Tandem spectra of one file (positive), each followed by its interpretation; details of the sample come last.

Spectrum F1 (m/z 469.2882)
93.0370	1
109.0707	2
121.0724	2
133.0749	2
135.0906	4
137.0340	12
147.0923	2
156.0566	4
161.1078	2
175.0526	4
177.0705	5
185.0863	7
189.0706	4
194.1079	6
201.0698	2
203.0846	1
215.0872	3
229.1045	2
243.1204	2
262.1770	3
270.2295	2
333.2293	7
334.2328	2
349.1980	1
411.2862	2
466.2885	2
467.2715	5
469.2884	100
Low-mass fragments fit 161.1078 C10H13N2+, 137.0340 C6H5N2O2+. RT = 4.3 min

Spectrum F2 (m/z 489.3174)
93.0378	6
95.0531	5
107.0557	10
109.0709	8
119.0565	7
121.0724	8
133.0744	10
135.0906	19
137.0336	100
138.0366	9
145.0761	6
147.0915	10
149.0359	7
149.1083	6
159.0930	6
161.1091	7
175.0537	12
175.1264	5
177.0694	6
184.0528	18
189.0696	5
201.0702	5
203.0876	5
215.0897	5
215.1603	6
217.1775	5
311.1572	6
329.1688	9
Low-mass fragments fit 145.0761 C9H9N2+. RT = 4.4 min

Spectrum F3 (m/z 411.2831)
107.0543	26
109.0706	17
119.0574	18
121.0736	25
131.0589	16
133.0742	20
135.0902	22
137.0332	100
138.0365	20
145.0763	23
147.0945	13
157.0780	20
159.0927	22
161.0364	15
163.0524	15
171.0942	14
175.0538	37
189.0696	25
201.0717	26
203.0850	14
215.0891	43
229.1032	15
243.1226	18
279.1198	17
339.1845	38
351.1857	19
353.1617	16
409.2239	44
Low-mass fragments fit 145.0763 C9H9N2+. RT = 4.6 min

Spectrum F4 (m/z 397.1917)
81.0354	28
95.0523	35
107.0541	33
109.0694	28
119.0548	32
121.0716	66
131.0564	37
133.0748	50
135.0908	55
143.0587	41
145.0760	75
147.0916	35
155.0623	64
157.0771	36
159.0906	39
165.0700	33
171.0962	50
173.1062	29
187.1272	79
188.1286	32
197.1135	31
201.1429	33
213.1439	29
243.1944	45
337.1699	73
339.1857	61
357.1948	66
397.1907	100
Losses from the precursor: C2H4O2 to 337.1699. Low-mass fragments fit 145.0760 C9H9N2+. RT = 5.8 min

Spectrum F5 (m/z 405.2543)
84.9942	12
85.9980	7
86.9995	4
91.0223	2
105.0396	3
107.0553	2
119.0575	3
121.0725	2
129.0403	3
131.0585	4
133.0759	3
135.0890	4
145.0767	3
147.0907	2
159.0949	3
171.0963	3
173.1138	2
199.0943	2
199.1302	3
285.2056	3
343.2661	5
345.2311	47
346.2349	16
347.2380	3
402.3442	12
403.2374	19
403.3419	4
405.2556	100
Best ion formula, uncertain: C26H33N2O2+. RT = 5.9 min

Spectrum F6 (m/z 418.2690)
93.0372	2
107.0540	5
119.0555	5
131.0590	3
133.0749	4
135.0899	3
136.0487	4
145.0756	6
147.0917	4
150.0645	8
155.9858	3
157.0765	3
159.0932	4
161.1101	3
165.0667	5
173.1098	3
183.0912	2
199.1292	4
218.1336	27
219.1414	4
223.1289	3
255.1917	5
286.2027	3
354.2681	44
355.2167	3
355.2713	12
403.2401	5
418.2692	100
Low-mass fragments fit 157.0765 C10H9N2+, 145.0756 C9H9N2+. RT = 6.1 min

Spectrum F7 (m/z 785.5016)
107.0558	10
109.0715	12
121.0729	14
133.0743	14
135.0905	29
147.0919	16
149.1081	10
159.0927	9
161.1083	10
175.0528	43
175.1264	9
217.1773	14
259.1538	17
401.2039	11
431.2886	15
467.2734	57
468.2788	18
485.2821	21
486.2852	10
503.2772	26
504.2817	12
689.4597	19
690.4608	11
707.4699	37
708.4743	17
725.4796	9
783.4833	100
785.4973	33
No annotation. RT = 6.1 min

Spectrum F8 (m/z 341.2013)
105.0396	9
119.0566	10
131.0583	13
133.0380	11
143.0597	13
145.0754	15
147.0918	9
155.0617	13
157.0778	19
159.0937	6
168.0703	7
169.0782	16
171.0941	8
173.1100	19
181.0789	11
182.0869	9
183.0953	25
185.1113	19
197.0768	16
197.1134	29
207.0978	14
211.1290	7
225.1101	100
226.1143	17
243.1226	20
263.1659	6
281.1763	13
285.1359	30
Low-mass fragments fit 145.0754 C9H9N2+. RT = 6.2 min

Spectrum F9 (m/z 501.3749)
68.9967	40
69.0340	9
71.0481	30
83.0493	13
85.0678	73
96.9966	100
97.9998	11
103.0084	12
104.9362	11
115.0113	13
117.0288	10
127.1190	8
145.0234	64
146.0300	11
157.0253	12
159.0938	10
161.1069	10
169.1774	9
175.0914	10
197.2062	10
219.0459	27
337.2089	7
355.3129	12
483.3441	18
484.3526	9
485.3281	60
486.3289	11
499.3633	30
Low-mass fragments fit 161.1069 C10H13N2+, 83.0493 C5H7O+, 69.0340 C4H5O+. RT = 8.0 min

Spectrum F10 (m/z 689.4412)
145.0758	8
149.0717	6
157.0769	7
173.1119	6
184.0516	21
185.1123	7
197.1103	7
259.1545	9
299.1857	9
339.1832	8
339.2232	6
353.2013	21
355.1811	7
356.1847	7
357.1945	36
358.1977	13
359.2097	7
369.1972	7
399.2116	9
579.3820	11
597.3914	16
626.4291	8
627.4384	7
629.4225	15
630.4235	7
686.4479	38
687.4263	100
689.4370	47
Low-mass fragments fit 145.0758 C9H9N2+. RT = 8.3 min

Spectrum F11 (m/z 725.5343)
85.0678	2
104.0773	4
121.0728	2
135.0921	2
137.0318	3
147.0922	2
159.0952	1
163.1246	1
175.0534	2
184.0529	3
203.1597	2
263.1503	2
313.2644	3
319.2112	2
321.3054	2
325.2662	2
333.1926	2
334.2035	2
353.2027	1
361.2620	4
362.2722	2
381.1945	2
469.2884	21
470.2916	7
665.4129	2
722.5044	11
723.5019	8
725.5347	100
Low-mass fragments fit 135.0921 C8H11N2+. RT = 8.5 min

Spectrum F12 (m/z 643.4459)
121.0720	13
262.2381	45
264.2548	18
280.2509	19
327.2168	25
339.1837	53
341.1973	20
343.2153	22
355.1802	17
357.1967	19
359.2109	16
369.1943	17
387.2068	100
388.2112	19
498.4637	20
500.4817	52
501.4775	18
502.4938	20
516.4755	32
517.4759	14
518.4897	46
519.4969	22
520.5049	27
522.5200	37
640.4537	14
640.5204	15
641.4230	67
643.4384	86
Unassigned. RT = 8.6 min

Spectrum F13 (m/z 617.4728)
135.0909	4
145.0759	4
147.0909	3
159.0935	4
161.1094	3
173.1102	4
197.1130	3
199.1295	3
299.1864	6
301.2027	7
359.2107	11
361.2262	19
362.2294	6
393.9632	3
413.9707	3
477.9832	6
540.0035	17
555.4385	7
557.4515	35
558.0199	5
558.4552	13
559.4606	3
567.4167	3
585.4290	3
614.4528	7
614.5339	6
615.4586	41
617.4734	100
Losses from the precursor: C2H4O2 to 557.4515. Low-mass fragments fit 145.0759 C9H9N2+. RT = 9.6 min

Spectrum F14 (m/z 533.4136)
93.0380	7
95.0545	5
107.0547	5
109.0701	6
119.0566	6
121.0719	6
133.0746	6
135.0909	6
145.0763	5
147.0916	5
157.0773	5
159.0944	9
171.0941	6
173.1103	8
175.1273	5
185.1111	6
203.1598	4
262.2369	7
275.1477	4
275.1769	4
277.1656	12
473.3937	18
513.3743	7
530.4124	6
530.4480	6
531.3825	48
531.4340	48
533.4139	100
Low-mass fragments fit 145.0763 C9H9N2+. RT = 9.8 min

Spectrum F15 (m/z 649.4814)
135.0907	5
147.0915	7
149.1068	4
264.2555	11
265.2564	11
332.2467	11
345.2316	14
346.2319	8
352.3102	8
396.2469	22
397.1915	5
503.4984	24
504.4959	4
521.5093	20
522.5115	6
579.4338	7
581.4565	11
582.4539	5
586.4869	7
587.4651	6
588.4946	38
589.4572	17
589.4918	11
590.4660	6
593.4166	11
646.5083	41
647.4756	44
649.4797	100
Losses from the precursor: C4H8 to 593.4166. Low-mass fragments fit 149.1068 C9H13N2+. RT = 10.0 min

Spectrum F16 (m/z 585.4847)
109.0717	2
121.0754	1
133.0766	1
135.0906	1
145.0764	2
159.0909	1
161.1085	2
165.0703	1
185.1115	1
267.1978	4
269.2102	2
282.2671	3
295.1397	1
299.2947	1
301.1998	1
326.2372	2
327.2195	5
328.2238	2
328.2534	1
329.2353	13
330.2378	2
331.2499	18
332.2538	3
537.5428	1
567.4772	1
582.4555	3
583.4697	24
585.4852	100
Formula candidates: C33H65N2O6+ (score 0.66, explains 40%). The first would be C33H64N2O6 as [M+H]+. Assuming C33H65N2O6+: fragments: 299.2947 C19H39O2+, 269.2102 C16H29O3+, 165.0703 C13H9+, 145.0764 C9H9N2+, 133.0766 C8H9N2+, 121.0754 C7H9N2+. RT = 11.3 min

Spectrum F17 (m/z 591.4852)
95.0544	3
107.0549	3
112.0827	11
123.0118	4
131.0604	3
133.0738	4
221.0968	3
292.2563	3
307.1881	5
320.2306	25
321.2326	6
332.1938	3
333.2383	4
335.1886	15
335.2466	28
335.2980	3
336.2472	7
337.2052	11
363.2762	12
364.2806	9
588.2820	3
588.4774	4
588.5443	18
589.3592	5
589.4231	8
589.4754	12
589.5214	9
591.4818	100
Low-mass fragments fit 131.0604 C8H7N2+. RT = 11.7 min

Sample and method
Organism: Sarcophyton glaucum
MS platform: maXis
Preparation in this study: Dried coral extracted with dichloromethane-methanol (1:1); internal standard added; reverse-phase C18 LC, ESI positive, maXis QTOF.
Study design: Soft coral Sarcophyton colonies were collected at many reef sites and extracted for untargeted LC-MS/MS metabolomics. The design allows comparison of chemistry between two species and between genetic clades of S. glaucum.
Genotype: clade F
Latitude and longitude as deposited: 7.27 N, 134.53 E
Material: soft coral tissue, dried
Extract: dichloromethane-methanol (1:1)
Method: C18 reverse phase, ESI positive, maXis
Title: Sarcophyton coral samples from Palau
